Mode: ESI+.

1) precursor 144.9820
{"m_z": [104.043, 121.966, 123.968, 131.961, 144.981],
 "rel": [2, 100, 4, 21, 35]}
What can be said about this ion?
Reads as inorganic or metal-containing ion. Estimated probability 0.80. Retention 588 s.

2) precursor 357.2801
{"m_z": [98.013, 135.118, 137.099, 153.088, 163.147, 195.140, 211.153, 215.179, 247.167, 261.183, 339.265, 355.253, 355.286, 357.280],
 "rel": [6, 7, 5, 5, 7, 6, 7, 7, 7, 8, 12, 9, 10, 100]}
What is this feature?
Composition C24H37O2+; not identified further. A better scan would help confirm this. Retention 588 s.

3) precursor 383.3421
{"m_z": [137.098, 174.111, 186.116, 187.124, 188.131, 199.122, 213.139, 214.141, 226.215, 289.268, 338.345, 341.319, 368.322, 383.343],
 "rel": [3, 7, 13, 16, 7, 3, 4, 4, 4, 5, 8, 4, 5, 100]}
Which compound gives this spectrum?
Best ion formula, uncertain: C26H43N2+. A better scan would help confirm this. Retention 588 s.

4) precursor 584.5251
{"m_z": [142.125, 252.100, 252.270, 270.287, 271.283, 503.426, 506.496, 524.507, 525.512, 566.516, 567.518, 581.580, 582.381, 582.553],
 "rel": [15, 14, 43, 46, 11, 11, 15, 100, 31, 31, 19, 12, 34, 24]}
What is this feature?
Best ion formula, uncertain: C35H70NO5+. Retention 589 s.

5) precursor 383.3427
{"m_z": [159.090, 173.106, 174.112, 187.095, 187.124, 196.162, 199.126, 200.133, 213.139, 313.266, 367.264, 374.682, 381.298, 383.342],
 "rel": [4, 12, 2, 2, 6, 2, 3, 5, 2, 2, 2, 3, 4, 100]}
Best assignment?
Best ion formula, uncertain: C26H43N2+. A better scan would help confirm this. Retention 590 s.

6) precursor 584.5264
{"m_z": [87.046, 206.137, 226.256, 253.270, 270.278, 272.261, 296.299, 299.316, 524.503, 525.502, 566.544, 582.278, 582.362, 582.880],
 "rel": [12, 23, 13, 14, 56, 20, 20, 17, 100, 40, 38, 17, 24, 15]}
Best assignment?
Composition C35H70NO5+; not identified further. A better scan would help confirm this. Retention 590 s.

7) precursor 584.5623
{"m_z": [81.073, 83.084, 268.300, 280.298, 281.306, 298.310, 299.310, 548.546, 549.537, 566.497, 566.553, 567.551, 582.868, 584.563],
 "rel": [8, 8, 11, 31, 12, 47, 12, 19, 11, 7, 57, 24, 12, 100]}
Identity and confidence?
Likely formula C36H73NO4 ([M+H]+, ion C36H74NO4+). A better scan would help confirm this. Estimated probability 0.77. Retention 592 s.
Peak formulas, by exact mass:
  584.563 C36H74NO4+ (precursor)
  566.553 C36H72NO3+ (H2O lost)
  298.310 C19H40NO+
  280.298 C19H38N+
  268.300 C18H38N+

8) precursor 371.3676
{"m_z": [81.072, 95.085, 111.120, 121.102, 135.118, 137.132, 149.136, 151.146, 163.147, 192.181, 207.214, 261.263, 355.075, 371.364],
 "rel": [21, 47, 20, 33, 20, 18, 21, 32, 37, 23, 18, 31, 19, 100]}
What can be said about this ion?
By mass alone: 137.132 C10H17+, 121.102 C9H13+. Retention 594 s.

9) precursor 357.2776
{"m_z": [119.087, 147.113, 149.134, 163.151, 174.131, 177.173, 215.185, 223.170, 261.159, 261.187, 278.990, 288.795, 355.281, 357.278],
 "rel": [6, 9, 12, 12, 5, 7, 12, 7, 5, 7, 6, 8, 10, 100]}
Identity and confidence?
Composition C24H37O2+; not identified further. A better scan would help confirm this. Retention 597 s.

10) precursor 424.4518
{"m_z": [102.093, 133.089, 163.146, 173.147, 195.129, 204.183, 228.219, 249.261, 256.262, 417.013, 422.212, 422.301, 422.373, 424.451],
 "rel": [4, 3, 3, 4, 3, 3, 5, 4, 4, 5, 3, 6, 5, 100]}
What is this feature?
Composition C28H58NO+; not identified further. A better scan would help confirm this. Retention 597 s.

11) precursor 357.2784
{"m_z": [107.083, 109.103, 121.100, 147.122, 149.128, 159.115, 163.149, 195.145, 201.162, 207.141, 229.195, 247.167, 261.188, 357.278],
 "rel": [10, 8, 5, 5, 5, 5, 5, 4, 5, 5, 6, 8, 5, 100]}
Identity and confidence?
Composition C24H37O2+; not identified further. Retention 598 s.

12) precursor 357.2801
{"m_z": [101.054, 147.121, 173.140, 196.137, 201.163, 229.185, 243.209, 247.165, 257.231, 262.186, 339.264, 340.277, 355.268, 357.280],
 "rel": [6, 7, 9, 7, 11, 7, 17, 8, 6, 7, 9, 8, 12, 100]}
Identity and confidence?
Best ion formula, uncertain: C24H37O2+. A better scan would help confirm this. Retention 599 s.

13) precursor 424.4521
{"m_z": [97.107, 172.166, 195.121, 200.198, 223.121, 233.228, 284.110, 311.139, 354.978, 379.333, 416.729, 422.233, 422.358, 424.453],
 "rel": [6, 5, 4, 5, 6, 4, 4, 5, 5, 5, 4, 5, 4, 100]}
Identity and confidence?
Best ion formula, uncertain: C28H58NO+. A better scan would help confirm this. Retention 599 s.

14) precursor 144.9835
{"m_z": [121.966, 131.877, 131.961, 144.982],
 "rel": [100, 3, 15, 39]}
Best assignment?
Best ion formula, uncertain: C5H2N2NaS+. A better scan would help confirm this. Some main peaks are unassigned, so the spectrum may be mixed. Retention 601 s.

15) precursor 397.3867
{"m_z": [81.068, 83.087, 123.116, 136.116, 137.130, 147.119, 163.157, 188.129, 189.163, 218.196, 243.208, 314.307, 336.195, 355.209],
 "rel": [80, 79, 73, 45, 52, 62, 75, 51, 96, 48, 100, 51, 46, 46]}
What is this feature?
By mass alone: 123.116 C9H15+. Retention 611 s.

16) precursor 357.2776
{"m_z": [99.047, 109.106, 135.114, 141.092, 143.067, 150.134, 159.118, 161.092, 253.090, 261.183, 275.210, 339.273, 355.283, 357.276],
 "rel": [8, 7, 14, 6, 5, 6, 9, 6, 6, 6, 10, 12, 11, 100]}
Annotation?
Best ion formula, uncertain: C24H37O2+. Retention 613 s.

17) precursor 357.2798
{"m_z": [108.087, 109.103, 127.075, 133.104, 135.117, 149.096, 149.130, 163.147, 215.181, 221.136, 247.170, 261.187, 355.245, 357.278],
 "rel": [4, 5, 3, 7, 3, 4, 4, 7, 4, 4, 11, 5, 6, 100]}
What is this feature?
Composition C24H37O2+; not identified further. A better scan would help confirm this. Retention 614 s.

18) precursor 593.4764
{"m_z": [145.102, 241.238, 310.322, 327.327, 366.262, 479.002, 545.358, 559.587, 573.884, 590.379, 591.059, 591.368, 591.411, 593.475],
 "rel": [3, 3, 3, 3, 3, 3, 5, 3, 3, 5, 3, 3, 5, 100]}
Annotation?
Best ion formula, uncertain: C36H65O6+. A better scan would help confirm this. Retention 615 s.

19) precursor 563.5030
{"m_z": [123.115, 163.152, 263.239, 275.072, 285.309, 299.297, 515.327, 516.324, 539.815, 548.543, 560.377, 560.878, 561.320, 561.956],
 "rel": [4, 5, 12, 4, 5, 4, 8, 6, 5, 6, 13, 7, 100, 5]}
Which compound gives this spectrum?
Composition C36H67O4+; not identified further. A better scan would help confirm this. Some main peaks are unassigned, so the spectrum may be mixed. Retention 617 s.

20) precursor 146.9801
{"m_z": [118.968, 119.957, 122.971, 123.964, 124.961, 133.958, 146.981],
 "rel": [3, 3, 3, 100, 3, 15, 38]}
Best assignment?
Reads as inorganic or metal-containing ion. Estimated probability 0.80. Retention 618 s.

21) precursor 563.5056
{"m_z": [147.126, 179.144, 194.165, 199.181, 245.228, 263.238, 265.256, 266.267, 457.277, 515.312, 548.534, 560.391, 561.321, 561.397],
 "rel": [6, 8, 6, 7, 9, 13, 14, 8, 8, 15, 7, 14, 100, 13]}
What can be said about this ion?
Composition C36H67O4+; not identified further. A better scan would help confirm this. Some main peaks are unassigned, so the spectrum may be mixed. Retention 618 s.

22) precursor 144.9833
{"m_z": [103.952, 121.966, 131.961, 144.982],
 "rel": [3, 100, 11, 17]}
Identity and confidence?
Reads as inorganic or metal-containing ion. Estimated probability 0.80. Retention 619 s.

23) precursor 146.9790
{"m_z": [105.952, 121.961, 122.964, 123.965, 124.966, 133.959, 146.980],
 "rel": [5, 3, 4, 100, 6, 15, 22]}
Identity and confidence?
Reads as inorganic or metal-containing ion. Estimated probability 0.80. Retention 620 s.

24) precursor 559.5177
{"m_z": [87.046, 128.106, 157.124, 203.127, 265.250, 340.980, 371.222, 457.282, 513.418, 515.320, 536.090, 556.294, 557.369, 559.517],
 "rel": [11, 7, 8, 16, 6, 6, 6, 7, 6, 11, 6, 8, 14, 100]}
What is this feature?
Best ion formula, uncertain: C34H68N2NaO2+. Another ion of the same compound would help confirm this. Retention 624 s.

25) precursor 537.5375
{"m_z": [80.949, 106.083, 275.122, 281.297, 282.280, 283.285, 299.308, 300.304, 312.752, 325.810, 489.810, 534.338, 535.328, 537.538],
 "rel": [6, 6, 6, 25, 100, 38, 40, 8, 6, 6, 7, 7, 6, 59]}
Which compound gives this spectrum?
Tentatively N-[2-(hexadecanoylamino)ethyl]hexadecanamide, CCCCCCCCCCCCCCCC(=O)NCCNC(=O)CCCCCCCCCCCCCCC or a related isomer (C34H68N2O2, [M+H]+). Class: Fatty Acyls. A better scan would help confirm this. Estimated probability 0.63. Retention 625 s.
Peak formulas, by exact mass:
  537.538 C34H69N2O2+ (precursor)
  282.280 C18H36NO+
  281.297 C18H37N2+
Structure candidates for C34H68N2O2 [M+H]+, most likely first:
  N-[2-(hexadecanoylamino)ethyl]hexadecanamide, CCCCCCCCCCCCCCCC(=O)NCCNC(=O)CCCCCCCCCCCCCCC 0.63
  not listed 0.37

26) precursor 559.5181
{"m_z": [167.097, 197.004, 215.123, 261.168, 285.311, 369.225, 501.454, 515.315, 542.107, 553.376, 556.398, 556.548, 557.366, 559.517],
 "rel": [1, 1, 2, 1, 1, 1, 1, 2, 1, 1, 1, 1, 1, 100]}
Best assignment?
Best ion formula, uncertain: C34H68N2NaO2+. Another ion of the same compound would help confirm this. Retention 626 s.

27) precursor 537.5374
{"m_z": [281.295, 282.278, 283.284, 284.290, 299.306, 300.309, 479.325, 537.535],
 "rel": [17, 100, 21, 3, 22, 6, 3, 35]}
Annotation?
Tentatively N-[2-(hexadecanoylamino)ethyl]hexadecanamide, CCCCCCCCCCCCCCCC(=O)NCCNC(=O)CCCCCCCCCCCCCCC or a related isomer (C34H68N2O2, [M+H]+). Class: Fatty Acyls. A better scan would help confirm this. Estimated probability 0.63. Retention 626 s.
Peak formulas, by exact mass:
  537.535 C34H69N2O2+ (precursor)
  299.306 C18H39N2O+
  282.278 C18H36NO+
  281.295 C18H37N2+
Structure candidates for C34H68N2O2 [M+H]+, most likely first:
  N-[2-(hexadecanoylamino)ethyl]hexadecanamide, CCCCCCCCCCCCCCCC(=O)NCCNC(=O)CCCCCCCCCCCCCCC 0.63
  not listed 0.37

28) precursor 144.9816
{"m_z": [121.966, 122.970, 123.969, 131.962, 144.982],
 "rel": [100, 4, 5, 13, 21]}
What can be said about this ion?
Reads as inorganic or metal-containing ion. Estimated probability 0.80. Retention 626 s.

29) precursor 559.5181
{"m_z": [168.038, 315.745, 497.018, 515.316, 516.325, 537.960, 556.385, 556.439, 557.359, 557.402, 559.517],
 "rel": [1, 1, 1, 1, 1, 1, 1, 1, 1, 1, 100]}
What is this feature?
Best ion formula, uncertain: C34H68N2NaO2+. Another ion of the same compound would help confirm this. Retention 627 s.

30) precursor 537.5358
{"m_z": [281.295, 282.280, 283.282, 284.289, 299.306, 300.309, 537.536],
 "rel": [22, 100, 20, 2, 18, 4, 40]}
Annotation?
Tentatively N-[2-(hexadecanoylamino)ethyl]hexadecanamide, CCCCCCCCCCCCCCCC(=O)NCCNC(=O)CCCCCCCCCCCCCCC or a related isomer (C34H68N2O2, [M+H]+). Class: Fatty Acyls. Estimated probability 0.68. Retention 627 s.
Peak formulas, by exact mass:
  537.536 C34H69N2O2+ (precursor)
  299.306 C18H39N2O+
  282.280 C18H36NO+
  281.295 C18H37N2+
Structure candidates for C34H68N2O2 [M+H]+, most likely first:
  N-[2-(hexadecanoylamino)ethyl]hexadecanamide, CCCCCCCCCCCCCCCC(=O)NCCNC(=O)CCCCCCCCCCCCCCC 0.68
  not listed 0.32

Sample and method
Sample origin: Homo sapiens
Acquired on: maXis impact HD
Preparation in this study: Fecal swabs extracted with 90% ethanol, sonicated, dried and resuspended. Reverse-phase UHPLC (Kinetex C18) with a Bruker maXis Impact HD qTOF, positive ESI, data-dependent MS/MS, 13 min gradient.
Material: stool (fecal swab)
Extract: 90% ethanol-water
Method: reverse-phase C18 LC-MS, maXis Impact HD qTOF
Data set: American Gut Phase 1 - Metabolomics
